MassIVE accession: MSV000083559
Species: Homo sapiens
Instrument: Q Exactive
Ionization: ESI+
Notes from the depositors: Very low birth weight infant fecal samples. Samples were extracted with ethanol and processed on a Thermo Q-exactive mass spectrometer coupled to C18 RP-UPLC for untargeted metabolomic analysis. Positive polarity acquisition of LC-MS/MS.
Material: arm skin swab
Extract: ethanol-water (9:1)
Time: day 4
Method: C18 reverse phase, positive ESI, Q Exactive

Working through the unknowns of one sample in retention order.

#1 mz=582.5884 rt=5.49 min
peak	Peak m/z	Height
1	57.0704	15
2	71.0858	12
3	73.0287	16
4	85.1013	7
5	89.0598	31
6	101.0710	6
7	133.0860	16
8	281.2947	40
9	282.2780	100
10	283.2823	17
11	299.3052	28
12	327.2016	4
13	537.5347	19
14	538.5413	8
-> Tentative composition C36H76N3O2+.
Peaks: 57.0704 C4H9+; 71.0858 C5H11+; 73.0287 C3H5O2+; 85.1013 C6H13+; 101.0710 C4H9N2O+; 281.2947 C18H37N2+; 282.2780 C18H36NO+; 299.3052 C18H39N2O+; 537.5347 C34H69N2O2+
Ranked candidates for C36H72N2O2 [M+NH4]+: N-[2-(hexadecanoylamino)ethyl]octadecanamide, CCCCCCCCCCCCCCCCCC(=O)NCCNC(=O)CCCCCCCCCCCCCCC, p=0.16; something else, p=0.84

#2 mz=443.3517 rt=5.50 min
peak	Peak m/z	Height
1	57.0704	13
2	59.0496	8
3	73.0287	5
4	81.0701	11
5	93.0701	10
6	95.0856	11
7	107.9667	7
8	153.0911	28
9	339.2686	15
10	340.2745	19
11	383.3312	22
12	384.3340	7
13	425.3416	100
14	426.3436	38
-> C29H47O3+; most likely C29H46O3 as [M+H]+. No structure assigned.
Peaks: 57.0704 C4H9+; 59.0496 C3H7O+; 73.0287 C3H5O2+; 81.0701 C6H9+; 93.0701 C7H9+; 95.0856 C7H11+; 153.0911 C9H13O2+; 339.2686 C24H35O+; 340.2745 C24H36O+•; 383.3312 C27H43O+; 425.3416 C29H45O2+
Ranked candidates for C29H46O3 [M+H]+: 7-Oxocholesteryl acetate, CC(=O)OC1CCC2(C)C(=CC(=O)C3C2CCC2(C)C(C(C)CCCC(C)C)CCC32)C1, p=0.24; CC(=O)C1(O)CCC2(C)C(=CC(=O)C3C2CCC2(C)C(C(C)CCCC(C)C)CCC32)C1, p=0.04; something else, p=0.72

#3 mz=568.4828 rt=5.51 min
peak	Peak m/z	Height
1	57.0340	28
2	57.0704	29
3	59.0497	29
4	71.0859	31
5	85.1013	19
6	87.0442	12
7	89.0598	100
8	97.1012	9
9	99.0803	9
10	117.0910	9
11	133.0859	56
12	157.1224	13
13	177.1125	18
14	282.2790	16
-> Fragments with one fitting formula: 157.1224 C9H17O2+, 97.1012 C7H13+, 89.0598 C4H9O2+, 87.0442 C4H7O2+, 85.1013 C6H13+, 71.0859 C5H11+, 59.0497 C3H7O+, 57.0704 C4H9+, 57.0340 C3H5O+.

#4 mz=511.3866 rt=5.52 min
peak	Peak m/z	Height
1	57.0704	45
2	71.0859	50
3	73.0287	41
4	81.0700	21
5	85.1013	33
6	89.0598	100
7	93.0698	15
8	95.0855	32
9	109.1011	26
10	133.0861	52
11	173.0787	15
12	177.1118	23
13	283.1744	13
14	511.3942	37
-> Tentative composition C26H55O9+. A better scan would help confirm this.
Peaks: 57.0704 C4H9+; 71.0859 C5H11+; 73.0287 C3H5O2+; 81.0700 C6H9+; 85.1013 C6H13+; 89.0598 C4H9O2+; 93.0698 C7H9+; 95.0855 C7H11+; 109.1011 C8H13+; 133.0861 C6H13O3+; 177.1118 C8H17O4+; 283.1744 C12H27O7+
Ranked candidates for C26H54O9 [M+H]+: CCCCCCCCCCOCCOCCOCCOCCOCCOCCOCCOCCO, p=0.27; something else, p=0.73

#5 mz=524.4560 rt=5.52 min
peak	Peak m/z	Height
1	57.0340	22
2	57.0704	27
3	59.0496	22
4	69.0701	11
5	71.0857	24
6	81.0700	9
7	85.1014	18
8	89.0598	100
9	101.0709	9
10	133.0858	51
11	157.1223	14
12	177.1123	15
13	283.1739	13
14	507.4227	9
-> Fragments with one fitting formula: 101.0709 C4H9N2O+, 89.0598 C4H9O2+, 85.1014 C6H13+, 81.0700 C6H9+, 71.0857 C5H11+, 69.0701 C5H9+, 59.0496 C3H7O+, 57.0704 C4H9+, 57.0340 C3H5O+.

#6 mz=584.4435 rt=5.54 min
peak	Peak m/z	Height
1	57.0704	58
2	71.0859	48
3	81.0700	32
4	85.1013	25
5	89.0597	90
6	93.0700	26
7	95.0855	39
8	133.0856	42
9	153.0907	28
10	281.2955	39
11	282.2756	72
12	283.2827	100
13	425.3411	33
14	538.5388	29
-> Fragments with one fitting formula: 95.0855 C7H11+, 93.0700 C7H9+, 89.0597 C4H9O2+, 85.1013 C6H13+, 81.0700 C6H9+, 71.0859 C5H11+, 57.0704 C4H9+.

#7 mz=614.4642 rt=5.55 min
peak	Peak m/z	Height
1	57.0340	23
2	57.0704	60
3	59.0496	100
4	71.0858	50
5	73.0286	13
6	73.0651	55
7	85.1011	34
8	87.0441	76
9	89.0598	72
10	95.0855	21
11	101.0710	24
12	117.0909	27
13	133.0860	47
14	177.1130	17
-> Candidate ion formulas, none certain: C34H64NO8+ 0.32. Fragments with one fitting formula: 133.0860 C6H13O3+, 101.0710 C4H9N2O+, 95.0855 C7H11+, 89.0598 C4H9O2+, 87.0441 C4H7O2+, 85.1011 C6H13+, 73.0651 C4H9O+, 73.0286 C3H5O2+, 71.0858 C5H11+, 59.0496 C3H7O+, 57.0704 C4H9+, 57.0340 C3H5O+.

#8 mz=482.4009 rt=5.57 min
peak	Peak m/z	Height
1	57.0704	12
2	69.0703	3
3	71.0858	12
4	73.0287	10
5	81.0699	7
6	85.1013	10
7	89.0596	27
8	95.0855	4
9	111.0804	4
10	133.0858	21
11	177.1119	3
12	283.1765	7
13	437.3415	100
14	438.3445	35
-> Fragments with one fitting formula: 89.0596 C4H9O2+, 85.1013 C6H13+, 81.0699 C6H9+, 73.0287 C3H5O2+, 71.0858 C5H11+, 57.0704 C4H9+.
